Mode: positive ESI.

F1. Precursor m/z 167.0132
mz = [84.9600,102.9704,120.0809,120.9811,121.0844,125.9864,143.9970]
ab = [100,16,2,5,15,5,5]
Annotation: Reads as inorganic or metal-containing ion. tR 1.1 min.

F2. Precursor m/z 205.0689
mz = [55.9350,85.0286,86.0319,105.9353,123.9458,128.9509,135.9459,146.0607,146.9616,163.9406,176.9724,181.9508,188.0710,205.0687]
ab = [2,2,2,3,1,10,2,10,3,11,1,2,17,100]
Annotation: Tentative composition C6H14NaO6+. tR 1.0 min.

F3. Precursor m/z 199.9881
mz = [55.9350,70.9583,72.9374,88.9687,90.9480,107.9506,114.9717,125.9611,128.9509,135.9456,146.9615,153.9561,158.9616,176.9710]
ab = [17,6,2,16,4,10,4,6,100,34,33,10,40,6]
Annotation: Reads as inorganic or metal-containing ion. tR 1.3 min.

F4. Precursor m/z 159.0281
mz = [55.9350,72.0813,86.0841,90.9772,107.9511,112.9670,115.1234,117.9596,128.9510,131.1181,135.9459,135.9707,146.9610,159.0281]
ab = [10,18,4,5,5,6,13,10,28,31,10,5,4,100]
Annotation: Reads as inorganic or metal-containing ion. tR 0.9 min.

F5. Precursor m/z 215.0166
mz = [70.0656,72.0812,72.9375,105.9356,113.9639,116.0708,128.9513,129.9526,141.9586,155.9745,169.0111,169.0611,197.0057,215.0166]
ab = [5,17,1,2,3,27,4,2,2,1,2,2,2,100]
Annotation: Reads as inorganic or metal-containing ion. This scan alone may not settle the call. tR 0.9 min.

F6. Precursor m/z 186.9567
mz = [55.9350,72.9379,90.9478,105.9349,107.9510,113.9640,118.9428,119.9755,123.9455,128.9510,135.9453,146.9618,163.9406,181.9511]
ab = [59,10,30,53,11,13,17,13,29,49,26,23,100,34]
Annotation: Reads as inorganic or metal-containing ion. tR 1.1 min.

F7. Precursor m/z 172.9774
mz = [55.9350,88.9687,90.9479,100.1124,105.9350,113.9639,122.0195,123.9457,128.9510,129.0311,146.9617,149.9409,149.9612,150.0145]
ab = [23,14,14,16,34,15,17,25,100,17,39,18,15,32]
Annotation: Reads as inorganic or metal-containing ion. tR 1.0 min.

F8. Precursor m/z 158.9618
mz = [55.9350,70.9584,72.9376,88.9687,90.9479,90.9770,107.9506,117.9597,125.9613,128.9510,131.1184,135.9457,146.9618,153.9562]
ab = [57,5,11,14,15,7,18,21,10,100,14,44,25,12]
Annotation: Reads as inorganic or metal-containing ion. tR 1.1 min.

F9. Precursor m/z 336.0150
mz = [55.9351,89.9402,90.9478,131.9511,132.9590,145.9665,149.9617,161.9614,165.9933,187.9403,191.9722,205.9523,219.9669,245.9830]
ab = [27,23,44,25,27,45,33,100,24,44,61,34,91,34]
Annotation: Reads as inorganic or metal-containing ion. tR 0.9 min.

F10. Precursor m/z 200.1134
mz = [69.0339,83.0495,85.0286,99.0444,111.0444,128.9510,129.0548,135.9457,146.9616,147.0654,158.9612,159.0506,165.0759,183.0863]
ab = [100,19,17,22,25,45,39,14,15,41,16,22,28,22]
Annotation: Neutral losses: NH3 to 183.0863, H2O + NH3 to 165.0759. Main product ions: 147.0654 C6H11O4+, 69.0339 C4H5O+. [M+NH4]+ of C6H14O6; a weak lead is Mannitol, OCC(O)C(O)C(O)C(O)CO or something close to it. tR 0.9 min.
Candidates for C6H14O6 [M+NH4]+, with the chance of each: 0.62 Mannitol, OCC(O)C(O)C(O)C(O)CO | 0.07 hexane-1,1,2,3,4,6-hexol, OCCC(O)C(O)C(O)C(O)O | 0.04 3-[(1S)-1,2-dihydroxyethoxy]butane-1,2,4-triol, OCC(O)OC(CO)C(O)CO | 0.03 hexane-1,1,2,4,5,6-hexol, OCC(O)C(O)CC(O)C(O)O | 0.03 OCC(O)C(O)C(O)CC(O)O (in silico) | 0.21 none of these

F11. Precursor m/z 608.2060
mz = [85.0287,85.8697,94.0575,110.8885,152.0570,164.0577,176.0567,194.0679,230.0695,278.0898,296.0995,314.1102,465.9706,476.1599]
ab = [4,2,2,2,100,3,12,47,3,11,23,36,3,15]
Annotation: Assigned ions: 314.1102 C11H16N5O6+, 296.0995 C11H14N5O5+, 278.0898 C11H12N5O4+, 194.0679 C7H8N5O2+, 176.0567 C7H6N5O+, 152.0570 C5H6N5O+. C22H34N5O15+; most likely C22H33N5O15 as [M+H]+. No structure assigned. tR 0.9 min.

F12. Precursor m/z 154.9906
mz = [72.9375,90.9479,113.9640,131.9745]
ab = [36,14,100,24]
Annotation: Reads as inorganic or metal-containing ion. tR 0.9 min.

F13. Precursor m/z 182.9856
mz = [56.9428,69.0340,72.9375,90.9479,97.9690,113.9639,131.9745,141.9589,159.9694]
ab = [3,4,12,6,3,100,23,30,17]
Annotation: Reads as inorganic or metal-containing ion. tR 1.7 min.

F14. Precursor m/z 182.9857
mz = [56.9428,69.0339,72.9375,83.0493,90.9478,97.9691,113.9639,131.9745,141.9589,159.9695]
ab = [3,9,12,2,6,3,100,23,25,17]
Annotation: Reads as inorganic or metal-containing ion. tR 1.2 min.

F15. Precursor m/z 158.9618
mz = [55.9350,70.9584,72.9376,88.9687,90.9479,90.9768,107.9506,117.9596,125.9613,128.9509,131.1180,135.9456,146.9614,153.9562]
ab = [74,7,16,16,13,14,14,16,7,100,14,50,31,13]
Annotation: Reads as inorganic or metal-containing ion. tR 1.6 min.

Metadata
Mass spectrometer: Q Exactive
Study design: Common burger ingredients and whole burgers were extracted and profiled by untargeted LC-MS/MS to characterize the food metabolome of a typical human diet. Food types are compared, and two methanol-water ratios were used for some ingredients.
Material: Burger
Extract: methanol-water 1:1
Method: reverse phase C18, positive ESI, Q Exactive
Study: Burger ingredients common human diet
Keywords: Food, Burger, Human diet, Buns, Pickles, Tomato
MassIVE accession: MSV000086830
